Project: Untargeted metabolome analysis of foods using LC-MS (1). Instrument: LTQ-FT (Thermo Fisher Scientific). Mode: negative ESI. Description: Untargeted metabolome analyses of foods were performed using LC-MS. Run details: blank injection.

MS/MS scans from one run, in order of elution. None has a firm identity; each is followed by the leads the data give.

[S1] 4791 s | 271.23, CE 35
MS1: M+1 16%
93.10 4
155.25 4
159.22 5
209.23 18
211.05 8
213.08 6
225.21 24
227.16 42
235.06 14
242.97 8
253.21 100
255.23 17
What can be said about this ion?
Tentative composition C16H31O3-. The call may need more than this one scan.

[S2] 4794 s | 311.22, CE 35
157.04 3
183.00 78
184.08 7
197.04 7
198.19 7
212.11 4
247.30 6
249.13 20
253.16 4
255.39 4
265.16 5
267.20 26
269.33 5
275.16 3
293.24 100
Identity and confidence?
Tentative composition C18H31O4-. This scan alone may not settle the call. The spectrum may be mixed.

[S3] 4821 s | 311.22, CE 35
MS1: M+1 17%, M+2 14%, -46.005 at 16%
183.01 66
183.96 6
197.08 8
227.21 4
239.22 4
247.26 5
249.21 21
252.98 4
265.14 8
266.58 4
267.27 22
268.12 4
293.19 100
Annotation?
Tentative composition C18H31O4-. The call may need more than this one scan.

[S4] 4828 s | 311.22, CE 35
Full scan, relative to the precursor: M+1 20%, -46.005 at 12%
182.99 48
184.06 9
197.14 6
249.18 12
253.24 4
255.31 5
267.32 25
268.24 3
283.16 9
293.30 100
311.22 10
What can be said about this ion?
Tentative composition C18H31O4-. The call may need more than this one scan.

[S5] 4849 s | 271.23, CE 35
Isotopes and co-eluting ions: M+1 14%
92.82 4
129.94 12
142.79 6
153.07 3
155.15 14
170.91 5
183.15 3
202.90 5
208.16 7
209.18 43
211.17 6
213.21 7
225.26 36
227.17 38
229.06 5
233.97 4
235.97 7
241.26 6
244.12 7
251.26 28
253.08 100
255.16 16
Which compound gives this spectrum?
Tentative composition C16H31O3-. The call may need more than this one scan.

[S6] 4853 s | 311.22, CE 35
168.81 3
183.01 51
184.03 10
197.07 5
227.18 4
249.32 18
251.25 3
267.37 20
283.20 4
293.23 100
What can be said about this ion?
Tentative composition C18H31O4-. The call may need more than this one scan. The spectrum may be mixed.

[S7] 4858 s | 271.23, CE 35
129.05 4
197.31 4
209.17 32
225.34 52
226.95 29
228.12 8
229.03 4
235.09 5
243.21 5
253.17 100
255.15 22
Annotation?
Tentative composition C16H31O3-. The call may need more than this one scan.

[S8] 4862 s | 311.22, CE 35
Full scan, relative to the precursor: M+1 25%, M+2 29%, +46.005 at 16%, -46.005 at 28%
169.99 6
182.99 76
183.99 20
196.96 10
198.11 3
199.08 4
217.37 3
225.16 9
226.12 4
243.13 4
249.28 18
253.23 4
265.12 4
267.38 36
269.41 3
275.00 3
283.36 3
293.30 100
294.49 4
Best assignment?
Tentative composition C18H31O4-. The call may need more than this one scan.

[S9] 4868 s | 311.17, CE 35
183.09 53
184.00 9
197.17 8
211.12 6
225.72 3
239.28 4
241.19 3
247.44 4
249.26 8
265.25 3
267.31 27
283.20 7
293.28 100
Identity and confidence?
Tentative composition C17H27O3S-. The call may need more than this one scan. The spectrum may be mixed.

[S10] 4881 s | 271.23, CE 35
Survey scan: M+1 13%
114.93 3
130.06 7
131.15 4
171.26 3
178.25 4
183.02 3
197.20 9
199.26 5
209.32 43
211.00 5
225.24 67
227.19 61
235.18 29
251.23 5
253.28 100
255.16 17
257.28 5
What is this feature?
Tentative composition C16H31O3-. The call may need more than this one scan.

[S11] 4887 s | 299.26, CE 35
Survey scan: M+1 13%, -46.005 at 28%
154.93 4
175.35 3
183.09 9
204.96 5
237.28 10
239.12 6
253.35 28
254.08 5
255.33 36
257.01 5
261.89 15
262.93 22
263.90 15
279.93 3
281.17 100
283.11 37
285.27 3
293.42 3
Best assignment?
Tentative composition C18H35O3-. The call may need more than this one scan.

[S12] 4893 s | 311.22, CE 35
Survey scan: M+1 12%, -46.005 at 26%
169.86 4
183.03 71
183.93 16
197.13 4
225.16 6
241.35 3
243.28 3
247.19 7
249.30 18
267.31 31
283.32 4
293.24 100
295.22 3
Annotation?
Tentative composition C18H31O4-. The call may need more than this one scan.

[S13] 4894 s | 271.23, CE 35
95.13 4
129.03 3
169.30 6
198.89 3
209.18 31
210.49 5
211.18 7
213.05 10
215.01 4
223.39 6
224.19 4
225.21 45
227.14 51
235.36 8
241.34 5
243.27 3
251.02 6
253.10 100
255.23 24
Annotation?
Tentative composition C16H31O3-. The call may need more than this one scan.

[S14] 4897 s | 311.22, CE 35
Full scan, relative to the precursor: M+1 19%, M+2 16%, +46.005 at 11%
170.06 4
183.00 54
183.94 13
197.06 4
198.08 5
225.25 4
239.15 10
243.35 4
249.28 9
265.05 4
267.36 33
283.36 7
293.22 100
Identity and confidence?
Tentative composition C18H31O4-. The call may need more than this one scan.

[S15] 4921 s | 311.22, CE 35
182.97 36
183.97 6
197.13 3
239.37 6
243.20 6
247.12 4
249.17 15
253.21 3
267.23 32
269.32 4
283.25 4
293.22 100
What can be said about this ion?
Tentative composition C18H31O4-. The call may need more than this one scan. The spectrum may be mixed.

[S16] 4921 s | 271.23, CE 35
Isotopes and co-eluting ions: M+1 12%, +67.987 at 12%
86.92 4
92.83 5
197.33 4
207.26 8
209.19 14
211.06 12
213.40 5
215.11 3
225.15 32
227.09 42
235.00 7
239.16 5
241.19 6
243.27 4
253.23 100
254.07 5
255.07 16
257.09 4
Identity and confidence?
Tentative composition C16H31O3-. The call may need more than this one scan.
